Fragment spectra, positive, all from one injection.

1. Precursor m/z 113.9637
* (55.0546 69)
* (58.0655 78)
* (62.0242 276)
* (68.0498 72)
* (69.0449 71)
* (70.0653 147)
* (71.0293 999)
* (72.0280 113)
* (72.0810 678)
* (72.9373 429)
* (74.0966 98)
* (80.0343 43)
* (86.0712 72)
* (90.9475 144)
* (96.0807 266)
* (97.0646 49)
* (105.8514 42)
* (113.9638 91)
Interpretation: No confident formula. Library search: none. It comes off at 4.6 min.

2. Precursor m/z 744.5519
* (57.0703 149) (C4H9+)
* (67.0544 117) (C5H7+)
* (69.0702 58) (C5H9+)
* (71.0858 117) (C5H11+)
* (81.0699 163) (C6H9+)
* (83.0854 82) (C6H11+)
* (86.0965 110) (C5H12N+)
* (95.0854 161) (C7H11+)
* (98.9429 53)
* (107.0962 52)
* (109.1013 107) (C8H13+)
* (184.0735 999) (C5H15NO4P+)
* (220.2529 55)
* (272.1410 57) (C13H23NO3P+)
* (284.9143 62)
* (310.8937 56)
* (604.6608 58)
* (725.0915 61)
Interpretation: Tentative composition C41H79NO8P+. It comes off at 6.5 min.

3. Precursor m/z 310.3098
* (57.0703 68) (C4H9+)
* (70.0630 50)
* (73.8977 53)
* (85.9319 50)
* (90.9765 230)
* (91.8904 99)
* (123.0416 68)
* (127.0199 56)
* (144.0121 57)
* (160.9459 59)
* (184.8891 89)
* (228.2320 999) (C14H30NO+)
* (229.2351 126)
* (241.2512 56)
* (310.3101 821) (precursor)
Interpretation: [M+H]+ of C20H39NO; a weak lead is N-cyclohexyltetradecanamide, CCCCCCCCCCCCCC(=O)NC1CCCCC1 or something close to it. It comes off at 6.9 min.
Possible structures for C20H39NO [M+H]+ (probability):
- N-cyclohexyltetradecanamide, CCCCCCCCCCCCCC(=O)NC1CCCCC1, p=57%
- something else, p=43%

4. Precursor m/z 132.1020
* (69.0701 17)
* (72.0811 24)
* (72.9373 141)
* (86.0964 999) (C5H12N+)
* (87.0554 16)
* (87.0997 68)
* (88.0216 21)
* (89.9402 17)
* (90.0549 274) (C3H8NO2+)
* (90.9032 21)
* (90.9477 32)
* (106.9920 37)
* (108.8471 13)
* (113.9637 111)
* (120.9092 13)
* (121.9508 13)
* (125.0027 35)
* (132.1022 30) (precursor)
Interpretation: C6H14NO2+; most likely C6H13NO2 as [M+H]+. No structure assigned. Likely class: Carboxylic acids and derivatives. This scan alone may not settle the call. It comes off at 0.7 min.
Possible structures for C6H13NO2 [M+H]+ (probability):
- Leucine, CC(C)CC(N)C(=O)O, p=26%
- Isoleucine, CCC(C)C(N)C(=O)O, p=11%
- Norleucine, CCCCC(N)C(=O)O, p=5%
- something else, p=58%

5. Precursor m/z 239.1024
* (64.9919 55)
* (84.0443 65) (C4H6NO+)
* (84.9597 127)
* (85.0283 264) (C4H5O2+)
* (89.0594 101) (C4H9O2+)
* (127.0391 77) (C6H7O3+)
* (133.0858 73)
* (136.0758 999) (C8H10NO+)
* (137.0789 101)
* (145.0498 128) (C6H9O4+)
* (165.0545 396) (C9H9O3+)
* (182.0812 572) (C9H12NO3+)
* (193.0972 317) (C10H13N2O2+)
* (216.9501 76)
Interpretation: [M+H]+ of C11H14N2O4; probably Gly-Tyr, NCC(=O)NC(Cc1ccc(O)cc1)C(=O)O or a near isomer. It comes off at 0.5 min.
Possible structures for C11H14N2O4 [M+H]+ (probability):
- Gly-Tyr, NCC(=O)NC(Cc1ccc(O)cc1)C(=O)O, p=88%
- something else, p=12%

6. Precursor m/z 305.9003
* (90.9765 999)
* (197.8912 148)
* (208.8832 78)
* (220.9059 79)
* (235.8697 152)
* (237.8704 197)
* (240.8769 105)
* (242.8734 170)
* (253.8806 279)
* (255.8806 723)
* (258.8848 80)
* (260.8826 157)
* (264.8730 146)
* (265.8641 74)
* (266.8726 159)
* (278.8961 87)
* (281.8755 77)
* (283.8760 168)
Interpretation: Reads as inorganic or metal-containing ion. It comes off at 8.4 min.

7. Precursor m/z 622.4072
* (57.0703 57) (C4H9+)
* (60.0811 40) (C3H10N+)
* (71.0493 73) (C4H7O+)
* (83.0856 50) (C6H11+)
* (86.0963 134) (C5H12N+)
* (91.8913 124)
* (99.0441 54) (C5H7O2+)
* (116.0196 47)
* (119.9653 44)
* (123.8535 42)
* (124.9997 60) (C2H6O4P+)
* (184.0733 999) (C5H15NO4P+)
* (185.0765 62)
* (439.3416 85) (C26H47O5+)
* (440.2873 50)
* (603.6545 54)
Interpretation: C31H61NO9P+; most likely C31H60NO9P as [M+H]+. No structure assigned. It comes off at 6.2 min.

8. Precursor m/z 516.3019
* (69.0337 182) (C4H5O+)
* (73.0286 111) (C3H5O2+)
* (83.0492 70) (C5H7O+)
* (86.0964 184)
* (87.0440 455) (C4H7O2+)
* (89.0596 999) (C4H9O2+)
* (91.8918 81)
* (99.0439 367) (C5H7O2+)
* (111.0440 299) (C6H7O2+)
* (125.0598 111) (C7H9O2+)
* (133.0860 548) (C6H13O3+)
* (151.0965 91) (C6H15O4+)
* (155.0702 240) (C8H11O3+)
* (173.0809 89) (C8H13O4+)
* (177.1121 121) (C8H17O4+)
* (255.2438 56)
* (305.1596 54)
* (499.2732 104) (C22H43O12+)
Interpretation: Tentative composition C22H46NO12+. It comes off at 2.6 min.
Possible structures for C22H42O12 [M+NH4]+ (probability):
- OCCOCCOCCOCCOC1COC2C(OCCOCCOCCOCCO)COC12, p=28%
- O=C(CCCCC(=O)OCCOCCOCCOCCO)OCCOCCOCCOCCO, p=6%
- OCCOCCOCCOCCOCCOC1COC2C(OCCOCCOCCO)COC12 (in silico), p=3%
- something else, p=63%

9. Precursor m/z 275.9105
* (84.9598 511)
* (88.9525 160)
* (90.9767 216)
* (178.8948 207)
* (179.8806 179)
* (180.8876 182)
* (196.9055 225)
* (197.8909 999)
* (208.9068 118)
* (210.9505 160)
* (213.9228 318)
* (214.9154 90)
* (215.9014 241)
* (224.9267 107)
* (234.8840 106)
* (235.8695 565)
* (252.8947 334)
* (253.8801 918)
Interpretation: Reads as inorganic or metal-containing ion. It comes off at 8.4 min.

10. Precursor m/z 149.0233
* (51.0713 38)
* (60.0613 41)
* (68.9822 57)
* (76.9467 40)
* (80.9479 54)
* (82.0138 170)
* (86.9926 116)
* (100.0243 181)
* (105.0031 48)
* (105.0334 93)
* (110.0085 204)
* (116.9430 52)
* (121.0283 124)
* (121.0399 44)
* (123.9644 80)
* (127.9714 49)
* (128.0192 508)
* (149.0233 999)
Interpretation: Ion formula C8H5O3+; adduct and structure open. This scan alone may not settle the call. It comes off at 5.8 min.

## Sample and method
Source: Mus sp.
Acquired on: Q Exactive
Run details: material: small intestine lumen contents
Title: Mice GI lumen contents
